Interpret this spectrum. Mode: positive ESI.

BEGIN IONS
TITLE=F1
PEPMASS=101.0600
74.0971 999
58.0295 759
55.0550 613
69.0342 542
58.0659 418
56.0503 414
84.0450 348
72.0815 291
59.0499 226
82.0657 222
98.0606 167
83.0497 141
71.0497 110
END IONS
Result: Tentative composition C5H9O2+. It comes off at 588 s. Energy setting: 35.

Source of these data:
Organism: Bacteroides thetaiotaomicron
Mass spectrometer: Thermo Q-Exactive HF
Run details: treatment: 13C-labelled inulin tracer; method: HILIC-HRMS; strain: ATCC 29148; time: 24 h; material: microbial cells
Study: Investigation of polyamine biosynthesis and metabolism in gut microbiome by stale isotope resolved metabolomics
